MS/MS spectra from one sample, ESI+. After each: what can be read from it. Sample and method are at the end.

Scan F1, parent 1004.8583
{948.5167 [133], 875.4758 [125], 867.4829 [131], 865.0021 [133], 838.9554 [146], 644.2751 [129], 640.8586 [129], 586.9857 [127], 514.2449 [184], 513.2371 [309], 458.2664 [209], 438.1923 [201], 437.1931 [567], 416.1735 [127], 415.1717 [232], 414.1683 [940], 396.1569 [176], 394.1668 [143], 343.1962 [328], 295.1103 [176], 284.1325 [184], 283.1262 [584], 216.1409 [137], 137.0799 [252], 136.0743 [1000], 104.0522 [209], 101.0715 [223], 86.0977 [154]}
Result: Small ions: 101.0715 C4H9N2O+. tR 6.0 min.

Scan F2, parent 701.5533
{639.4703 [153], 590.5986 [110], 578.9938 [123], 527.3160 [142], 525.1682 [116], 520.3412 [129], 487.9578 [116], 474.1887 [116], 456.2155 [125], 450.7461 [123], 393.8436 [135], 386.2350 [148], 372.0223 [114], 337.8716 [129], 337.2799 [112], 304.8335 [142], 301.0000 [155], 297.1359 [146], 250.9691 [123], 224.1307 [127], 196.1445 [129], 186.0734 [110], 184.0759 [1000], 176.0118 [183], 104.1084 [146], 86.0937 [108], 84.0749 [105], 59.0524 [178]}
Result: Best ion formula, uncertain: C39H78N2O6P+. A better scan would help confirm this. tR 6.5 min.

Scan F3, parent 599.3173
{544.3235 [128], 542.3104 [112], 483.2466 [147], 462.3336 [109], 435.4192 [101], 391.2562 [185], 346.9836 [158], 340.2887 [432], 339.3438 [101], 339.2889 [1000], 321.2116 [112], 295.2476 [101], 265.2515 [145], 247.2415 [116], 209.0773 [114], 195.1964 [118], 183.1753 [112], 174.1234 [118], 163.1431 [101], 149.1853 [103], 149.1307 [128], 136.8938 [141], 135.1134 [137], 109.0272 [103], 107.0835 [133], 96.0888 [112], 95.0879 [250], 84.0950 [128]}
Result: Assigned ions: 339.2889 C21H39O3+, 265.2515 C18H33O+. Probably LPI 18:1, C27H51O12P, as [M+H]+. tR 6.6 min.

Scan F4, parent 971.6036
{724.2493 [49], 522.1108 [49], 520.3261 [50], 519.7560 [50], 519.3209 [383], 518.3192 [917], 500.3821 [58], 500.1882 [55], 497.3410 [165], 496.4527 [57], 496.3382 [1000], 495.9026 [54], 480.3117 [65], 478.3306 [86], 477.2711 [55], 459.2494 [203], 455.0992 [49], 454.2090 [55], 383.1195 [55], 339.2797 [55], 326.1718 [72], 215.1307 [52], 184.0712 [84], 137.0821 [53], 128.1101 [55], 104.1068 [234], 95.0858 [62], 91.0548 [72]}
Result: Small ions: 104.1068 C5H14NO+, 95.0858 C7H11+, 91.0548 C7H7+. tR 6.7 min.

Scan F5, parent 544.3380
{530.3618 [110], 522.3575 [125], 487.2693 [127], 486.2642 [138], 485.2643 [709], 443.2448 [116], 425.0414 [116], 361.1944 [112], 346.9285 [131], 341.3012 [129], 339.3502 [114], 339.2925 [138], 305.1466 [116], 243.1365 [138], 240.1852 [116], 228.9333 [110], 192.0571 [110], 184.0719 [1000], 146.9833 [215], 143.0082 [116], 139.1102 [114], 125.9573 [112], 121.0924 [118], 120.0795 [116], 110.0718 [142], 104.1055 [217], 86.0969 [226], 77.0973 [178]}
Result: Mass differences fit C3H9N to 485.2643. Assigned ions: 485.2643 C23H43NaO7P+, 146.9833 C4H4O4P+, 139.1102 C7H16NaO+, 86.0969 C5H12N+. Best ion formula, uncertain: C26H52NNaO7P+. Class: Glycerophospholipids. (p = 0.58). tR 7.0 min.

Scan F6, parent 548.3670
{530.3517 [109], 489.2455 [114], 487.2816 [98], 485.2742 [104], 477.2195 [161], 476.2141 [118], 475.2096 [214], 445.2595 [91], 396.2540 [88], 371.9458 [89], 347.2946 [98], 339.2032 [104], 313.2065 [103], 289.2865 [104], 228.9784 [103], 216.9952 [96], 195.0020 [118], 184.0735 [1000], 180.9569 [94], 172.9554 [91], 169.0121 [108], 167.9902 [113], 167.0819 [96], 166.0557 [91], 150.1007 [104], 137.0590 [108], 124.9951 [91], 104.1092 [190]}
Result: Best ion formula, uncertain: C28H55NO7P+. A better scan would help confirm this. tR 7.0 min.

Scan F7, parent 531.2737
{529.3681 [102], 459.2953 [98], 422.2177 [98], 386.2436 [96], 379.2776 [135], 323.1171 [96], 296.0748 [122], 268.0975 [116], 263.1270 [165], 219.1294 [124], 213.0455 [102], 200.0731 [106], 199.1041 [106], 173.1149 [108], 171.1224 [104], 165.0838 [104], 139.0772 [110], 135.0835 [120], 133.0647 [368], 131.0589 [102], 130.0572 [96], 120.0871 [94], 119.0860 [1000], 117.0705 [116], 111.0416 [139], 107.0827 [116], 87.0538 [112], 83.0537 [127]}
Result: Small ions: 119.0860 C9H11+, 117.0705 C9H9+. tR 8.5 min.

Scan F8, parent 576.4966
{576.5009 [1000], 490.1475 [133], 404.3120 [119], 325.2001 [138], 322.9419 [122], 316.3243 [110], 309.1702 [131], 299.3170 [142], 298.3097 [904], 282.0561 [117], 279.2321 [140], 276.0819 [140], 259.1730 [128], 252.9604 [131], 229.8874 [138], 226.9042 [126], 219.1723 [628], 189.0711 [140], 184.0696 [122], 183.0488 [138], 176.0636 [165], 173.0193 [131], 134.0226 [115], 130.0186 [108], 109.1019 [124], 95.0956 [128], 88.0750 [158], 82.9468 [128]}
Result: Small ions: 109.1019 C8H13+, 88.0750 C4H10NO+. tR 8.6 min.

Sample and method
Species: Homo sapiens
Mass spectrometer: maXis
Preparation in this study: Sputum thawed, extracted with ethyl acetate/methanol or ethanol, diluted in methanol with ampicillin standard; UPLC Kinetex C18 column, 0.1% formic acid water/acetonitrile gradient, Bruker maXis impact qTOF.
Run details: method: C18 reversed-phase, positive ESI, maXis qTOF; material: sputum
Data set: Cross Sectional CF Sputum Samples
